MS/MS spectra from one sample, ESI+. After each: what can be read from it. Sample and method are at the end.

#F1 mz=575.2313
303.332 (7), 299.110 (100, C12H20NaO7+), 197.096 (7, C14H13O+), 181.100 (6), 177.090 (6, C9H14NaO2+), 110.070 (6), 109.102 (7, C8H13+), 107.086 (8, C8H11+), 95.050 (10, C6H7O+), 74.097 (36)
Assignment: Tentative composition C24H40NaO14+. tR 6.0 min.

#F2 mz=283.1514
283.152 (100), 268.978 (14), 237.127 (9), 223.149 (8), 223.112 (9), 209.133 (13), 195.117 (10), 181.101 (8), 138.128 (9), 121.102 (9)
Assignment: Tentative composition C13H24NaO5+. This spectrum alone may not be enough to confirm it. tR 6.5 min.

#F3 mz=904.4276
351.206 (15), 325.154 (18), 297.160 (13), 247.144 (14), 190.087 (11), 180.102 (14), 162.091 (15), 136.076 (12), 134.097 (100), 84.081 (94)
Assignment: Small ions: 136.076 C8H10NO+, 134.097 C9H12N+, 84.081 C5H10N+. No confident formula. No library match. tR 6.7 min.

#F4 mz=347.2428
115.076 (100, C6H11O2+), 101.097 (4), 97.065 (18, C6H9O+), 83.086 (11, C6H11+), 73.065 (6, C4H9O+), 69.071 (43, C5H9+), 55.055 (5, C4H7+)
Assignment: [M+H]+ of C18H34O6; a weak lead is 6-(6-hydroxyhexanoyloxy)hexyl 6-hydroxyhexanoate, O=C(CCCCCO)OCCCCCCOC(=O)CCCCCO or something close to it. Likely class: Fatty Acyls. tR 7.2 min.
Structure candidates for C18H34O6 [M+H]+, most likely first: 6-(6-hydroxyhexanoyloxy)hexyl 6-hydroxyhexanoate, O=C(CCCCCO)OCCCCCCOC(=O)CCCCCO 0.31; O=C(CCCCCO)OCCCCCC(=O)OCCCCCCO (in silico) 0.03; not listed 0.66

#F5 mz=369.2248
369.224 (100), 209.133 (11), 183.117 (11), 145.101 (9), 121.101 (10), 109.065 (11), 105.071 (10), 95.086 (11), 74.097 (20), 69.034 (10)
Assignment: Small ions: 145.101 C11H13+, 121.101 C9H13+, 109.065 C7H9O+, 105.071 C8H9+, 95.086 C7H11+, 74.097 C4H12N+, 69.034 C4H5O+. No confident formula. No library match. tR 7.2 min.

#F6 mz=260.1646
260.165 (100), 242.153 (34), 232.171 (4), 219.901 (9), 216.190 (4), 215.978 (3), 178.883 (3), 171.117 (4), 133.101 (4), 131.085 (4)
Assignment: Tentative composition C16H22NO2+. tR 7.3 min.

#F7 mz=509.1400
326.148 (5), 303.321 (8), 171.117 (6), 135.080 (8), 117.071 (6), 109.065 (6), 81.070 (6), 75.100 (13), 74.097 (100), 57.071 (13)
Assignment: Small ions: 171.117 C13H15+, 109.065 C7H9O+, 81.070 C6H9+, 74.097 C4H12N+. No confident formula. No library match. tR 7.4 min.

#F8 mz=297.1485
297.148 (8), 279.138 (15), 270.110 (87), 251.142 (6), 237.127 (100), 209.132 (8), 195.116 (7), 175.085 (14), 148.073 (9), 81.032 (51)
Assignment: Tentative composition C19H21O3+. tR 7.5 min.

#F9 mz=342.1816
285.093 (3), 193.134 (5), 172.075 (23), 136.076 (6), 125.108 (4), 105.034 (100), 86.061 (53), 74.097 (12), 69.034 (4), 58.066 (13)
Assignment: Tentative formulas, best first: C19H24N3O3+ 0.81. If right, neutral C19H23N3O3, [M+H]+. Assuming C19H24N3O3+: main product ions: 193.134 C11H17N2O+, 172.075 C11H10NO+, 136.076 C8H10NO+, 105.034 C7H5O+, 86.061 C4H8NO+, 74.097 C4H12N+, 69.034 C4H5O+, 58.066 C3H8N+. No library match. tR 8.5 min.

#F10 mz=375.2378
256.235 (14), 255.231 (4), 147.102 (13, C7H15O3+), 129.091 (58, C7H13O2+), 115.076 (100, C6H11O2+), 97.065 (33, C6H9O+), 87.081 (3), 74.097 (4), 73.065 (8, C4H9O+), 69.071 (90, C5H9+)
Assignment: Tentative composition C19H35O7+. tR 8.6 min.

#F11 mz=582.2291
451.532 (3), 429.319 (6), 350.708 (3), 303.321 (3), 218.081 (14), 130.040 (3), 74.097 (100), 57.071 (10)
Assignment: Small ions: 74.097 C4H12N+. Tentative formulas, best first: C26H36N3O12+ 0.14. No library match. tR 8.6 min.

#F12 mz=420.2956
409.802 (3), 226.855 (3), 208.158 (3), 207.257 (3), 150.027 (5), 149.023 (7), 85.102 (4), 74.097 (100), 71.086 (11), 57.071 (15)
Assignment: Tentative formulas, best first: C21H42NO7+ 0.70. Assuming C21H42NO7+: fragments: 149.023 C8H5O3+, 85.102 C6H13+, 71.086 C5H11+, 57.071 C4H9+. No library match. tR 8.6 min.

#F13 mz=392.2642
217.442 (14), 217.416 (12), 162.620 (4), 115.076 (4, C6H11O2+), 86.206 (4), 85.180 (4), 80.695 (4), 74.097 (100, C4H12N+), 61.172 (4), 57.071 (8, C4H9+)
Assignment: Tentative composition C19H38NO7+. Another ion of the same compound would help confirm this. tR 8.6 min.

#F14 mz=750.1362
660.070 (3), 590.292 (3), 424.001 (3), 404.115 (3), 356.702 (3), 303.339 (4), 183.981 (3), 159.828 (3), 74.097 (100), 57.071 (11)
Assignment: Small ions: 74.097 C4H12N+. Tentative formulas, best first: C28H32NO23+ 0.40. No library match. tR 9.0 min.

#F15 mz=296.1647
226.123 (9, C15H16NO+ (C4H6O lost)), 212.108 (16, C14H14NO+ (C5H8O lost)), 209.096 (50, C15H13O+ (C4H9NO lost)), 208.113 (8, C15H14N+ (C4H8O2 lost)), 195.080 (49, C14H11O+ (C5H11NO lost)), 181.101 (100, C14H13+ (C5H9NO2 lost)), 167.085 (34, C13H11+ (C6H11NO2 lost)), 166.078 (13, C13H10+•), 74.097 (10, C4H12N+), 57.071 (29, C4H9+)
Assignment: C19H22NO2+; most likely C19H21NO2 as [M+H]+. No structure assigned. tR 9.1 min.

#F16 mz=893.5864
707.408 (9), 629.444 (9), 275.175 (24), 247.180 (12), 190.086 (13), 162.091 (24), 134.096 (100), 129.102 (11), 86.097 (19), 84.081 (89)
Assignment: Small ions: 162.091 C10H12NO+, 134.096 C9H12N+, 129.102 C6H13N2O+, 86.097 C5H12N+, 84.081 C5H10N+. No confident formula. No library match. tR 9.1 min.

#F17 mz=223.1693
223.170 (19, C14H23O2+ (precursor)), 195.115 (100), 167.107 (34, C10H15O2+ (C4H8 lost)), 139.112 (52, C9H15O+ (C5H8O lost)), 125.096 (47, C8H13O+ (C6H10O lost)), 125.037 (8), 121.101 (9, C9H13+ (C5H10O2 lost)), 107.086 (13, C8H11+ (C6H12O2 lost)), 83.050 (37, C5H7O+ (C9H16O lost)), 69.034 (9, C4H5O+ (C10H18O lost))
Assignment: C14H23O2+; most likely C14H22O2 as [M+H]+. No structure assigned. tR 9.4 min.
Structure candidates for C14H22O2 [M+H]+, most likely first: 2,11-dimethyldodeca-2,10-diene-4,9-dione, CC(C)=CC(=O)CCCCC(=O)C=C(C)C 0.17; CC(C)=CC(=O)CC(C)CC(=O)C=C(C)C (in silico) 0.09; 3,5,5-trimethyl-4-(3-oxopentyl)cyclohex-2-en-1-one, CCC(=O)CCC1C(C)=CC(=O)CC1(C)C 0.03; not listed 0.71

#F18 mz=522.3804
324.206 (7), 285.336 (4), 218.966 (14), 213.256 (4), 199.123 (7), 132.868 (3), 106.065 (39, C7H8N+), 74.097 (100, C4H12N+), 57.071 (11, C4H9+)
Assignment: Tentative composition C30H52NO6+. This scan alone may not settle the call. tR 9.7 min.

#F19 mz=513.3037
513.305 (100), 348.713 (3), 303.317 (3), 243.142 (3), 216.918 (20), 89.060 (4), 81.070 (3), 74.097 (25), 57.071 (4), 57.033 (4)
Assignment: Small ions: 89.060 C4H9O2+, 81.070 C6H9+, 74.097 C4H12N+. No confident formula. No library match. tR 9.8 min.

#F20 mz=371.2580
371.258 (10, C24H35O3+ (precursor)), 329.211 (62), 241.159 (29, C17H21O+ (C7H14O2 lost)), 229.122 (12, C15H17O2+ (C9H18O lost)), 175.148 (21, C13H19+ (C11H16O3 lost)), 175.112 (15, C12H15O+ (C12H20O2 lost)), 173.133 (15, C13H17+ (C11H18O3 lost)), 153.091 (16, C9H13O2+), 133.101 (96, C10H13+), 74.097 (100)
Assignment: The ion is C24H35O3+. tR 10.5 min.

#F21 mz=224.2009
224.202 (88, C14H26NO+ (precursor)), 200.972 (41), 189.163 (84, C14H21+ (H2O + NH3 lost)), 177.957 (52), 155.974 (100), 133.101 (41), 109.102 (55, C8H13+ (C6H13NO lost)), 107.086 (43, C8H11+ (C6H15NO lost)), 95.086 (71, C7H11+ (C7H15NO lost)), 81.070 (41, C6H9+ (C8H17NO lost))
Assignment: Tentative composition C14H26NO+. tR 10.6 min.

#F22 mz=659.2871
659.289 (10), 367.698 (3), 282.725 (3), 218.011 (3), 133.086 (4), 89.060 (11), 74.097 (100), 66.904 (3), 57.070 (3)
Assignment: Tentative composition C33H50NaO8P2+. Another ion of the same compound would help confirm this. Much of the strong signal is not assigned to this ion. tR 10.8 min.

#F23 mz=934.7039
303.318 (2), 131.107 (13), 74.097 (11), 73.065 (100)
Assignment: Small ions: 131.107 C7H15O2+, 74.097 C4H12N+, 73.065 C4H9O+. No confident formula. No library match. tR 11.0 min.

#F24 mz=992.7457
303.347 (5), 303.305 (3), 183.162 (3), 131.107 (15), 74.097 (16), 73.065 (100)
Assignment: Small ions: 131.107 C7H15O2+, 74.097 C4H12N+, 73.065 C4H9O+. No confident formula. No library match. tR 11.2 min.

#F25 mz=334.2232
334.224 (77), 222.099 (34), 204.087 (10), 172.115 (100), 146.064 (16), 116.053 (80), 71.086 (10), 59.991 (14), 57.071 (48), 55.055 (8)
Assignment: Small ions: 71.086 C5H11+, 55.055 C4H7+. No confident formula. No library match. tR 11.7 min.

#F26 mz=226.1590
226.159 (100, C16H20N+ (precursor)), 191.179 (5), 170.096 (4, C12H12N+ (C4H8 lost)), 134.096 (7, C9H12N+ (C7H8 lost)), 111.117 (4, C8H15+ (C8H5N lost)), 97.102 (5, C7H13+ (C9H7N lost)), 90.977 (13), 83.086 (7, C6H11+ (C10H9N lost)), 69.070 (11, C5H9+ (C11H11N lost)), 57.071 (5, C4H9+ (C12H11N lost))
Assignment: Tentative composition C16H20N+. This spectrum alone may not be enough to confirm it. tR 11.7 min.

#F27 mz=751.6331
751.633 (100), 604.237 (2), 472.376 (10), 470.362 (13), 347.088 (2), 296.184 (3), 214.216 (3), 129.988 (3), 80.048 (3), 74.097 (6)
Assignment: Small ions: 74.097 C4H12N+. Tentative formulas, best first: C41H88N2O7P+ 0.14. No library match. tR 12.4 min.

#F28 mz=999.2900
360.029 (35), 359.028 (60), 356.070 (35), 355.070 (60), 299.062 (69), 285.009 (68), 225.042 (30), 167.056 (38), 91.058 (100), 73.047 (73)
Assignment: Reads as siloxane background ion. tR 12.5 min.

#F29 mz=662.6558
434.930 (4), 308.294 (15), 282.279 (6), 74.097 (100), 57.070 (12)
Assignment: Small ions: 74.097 C4H12N+, 57.070 C4H9+. Tentative formulas, best first: C42H84N3O2+ 0.38. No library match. tR 12.7 min.

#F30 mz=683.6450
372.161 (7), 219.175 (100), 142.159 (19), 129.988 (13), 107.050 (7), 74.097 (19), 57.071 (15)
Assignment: Tentative formulas, best first: C45H83N2O2+ 0.83. If right, neutral C45H82N2O2, [M+H]+. Assuming C45H83N2O2+: fragments: 219.175 C15H23O+, 142.159 C9H20N+, 107.050 C7H7O+, 74.097 C4H12N+, 57.071 C4H9+. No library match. tR 13.0 min.

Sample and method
Source given for the study: environmental samples
Instrument: Q Exactive HF
Preparation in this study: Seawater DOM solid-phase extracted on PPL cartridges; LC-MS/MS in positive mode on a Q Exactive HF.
Method: LC-MS/MS positive mode, Q Exactive HF
Extract: PPL solid-phase extraction
Setting: ocean cast 12
Material: seawater dissolved organic matter
Study: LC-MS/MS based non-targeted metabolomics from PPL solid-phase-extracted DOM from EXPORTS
Keywords: DOM, LC-MS/MS
MassIVE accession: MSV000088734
